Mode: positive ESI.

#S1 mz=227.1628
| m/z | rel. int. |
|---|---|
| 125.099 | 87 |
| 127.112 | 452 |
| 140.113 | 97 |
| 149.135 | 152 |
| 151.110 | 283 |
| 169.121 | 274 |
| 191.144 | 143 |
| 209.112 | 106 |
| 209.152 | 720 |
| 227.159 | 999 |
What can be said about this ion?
Mass differences fit H2O to 209.152. Formula: undetermined. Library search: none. RT 2.9 min.

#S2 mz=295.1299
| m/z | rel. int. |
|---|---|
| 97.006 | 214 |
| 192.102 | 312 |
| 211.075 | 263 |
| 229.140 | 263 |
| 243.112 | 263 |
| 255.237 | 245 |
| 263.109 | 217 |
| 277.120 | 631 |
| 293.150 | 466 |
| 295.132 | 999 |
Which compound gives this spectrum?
Mass differences fit H2O to 277.120. Formula: undetermined. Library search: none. RT 2.8 min.

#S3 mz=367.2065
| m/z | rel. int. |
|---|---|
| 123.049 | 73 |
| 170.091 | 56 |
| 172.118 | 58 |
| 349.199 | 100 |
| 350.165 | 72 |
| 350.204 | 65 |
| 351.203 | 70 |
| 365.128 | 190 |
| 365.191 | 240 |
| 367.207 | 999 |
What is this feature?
Ion formula probably C18H32NaO6+. This scan alone may not settle the call. RT 2.9 min.

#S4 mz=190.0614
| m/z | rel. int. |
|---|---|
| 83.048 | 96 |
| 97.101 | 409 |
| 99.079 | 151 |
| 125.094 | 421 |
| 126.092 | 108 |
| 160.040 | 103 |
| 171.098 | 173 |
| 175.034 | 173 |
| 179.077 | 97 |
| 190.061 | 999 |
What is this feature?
Low-mass fragments fit 126.092 C7H12NO+, 97.101 C7H13+. Formula: undetermined. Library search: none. RT 3.1 min.

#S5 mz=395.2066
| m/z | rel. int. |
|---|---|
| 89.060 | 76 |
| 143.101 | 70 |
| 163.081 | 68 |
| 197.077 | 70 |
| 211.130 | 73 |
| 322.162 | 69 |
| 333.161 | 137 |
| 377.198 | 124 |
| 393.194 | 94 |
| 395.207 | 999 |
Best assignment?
Mass differences fit H2O to 377.198. Ion formula probably C19H32NaO7+. This ion alone may not settle the call. RT 3.1 min.

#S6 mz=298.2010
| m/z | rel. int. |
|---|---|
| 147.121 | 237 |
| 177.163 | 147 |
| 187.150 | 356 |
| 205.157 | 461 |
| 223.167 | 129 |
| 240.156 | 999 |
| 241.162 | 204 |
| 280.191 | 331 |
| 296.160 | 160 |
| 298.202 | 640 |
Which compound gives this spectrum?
Mass differences fit H2O to 280.191, C2H5NO2 to 223.167. Assigned ions: 280.191 C16H26NO3+, 205.157 C14H21O+, 177.163 C13H21+. Ion formula probably C16H28NO4+. RT 3.1 min.

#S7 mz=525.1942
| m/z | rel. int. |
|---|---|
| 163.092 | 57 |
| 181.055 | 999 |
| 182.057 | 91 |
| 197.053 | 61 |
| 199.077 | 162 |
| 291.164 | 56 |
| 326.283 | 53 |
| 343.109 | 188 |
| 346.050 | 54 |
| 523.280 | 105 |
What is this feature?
Ion formula probably C25H33O12+. This scan alone may not settle the call. RT 3.2 min.

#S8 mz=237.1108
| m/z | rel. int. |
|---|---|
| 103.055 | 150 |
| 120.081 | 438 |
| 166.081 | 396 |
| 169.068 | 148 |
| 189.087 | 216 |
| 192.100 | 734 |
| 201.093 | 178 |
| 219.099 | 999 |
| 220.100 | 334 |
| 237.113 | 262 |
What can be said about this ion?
Mass differences fit H2O to 219.099. Low-mass fragments fit 120.081 C8H10N+. Formula: undetermined. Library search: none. RT 2.7 min.

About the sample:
Organism: Homo sapiens
Acquired on: maXis
Preparation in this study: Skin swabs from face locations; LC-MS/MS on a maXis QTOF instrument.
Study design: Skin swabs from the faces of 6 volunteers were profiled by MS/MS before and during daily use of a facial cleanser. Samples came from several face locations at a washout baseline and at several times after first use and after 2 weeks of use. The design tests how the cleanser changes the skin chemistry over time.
Run details: treatment: Colgate facial cleanser; material: facial skin swab; time: day 1, 0 hours after first use
Title: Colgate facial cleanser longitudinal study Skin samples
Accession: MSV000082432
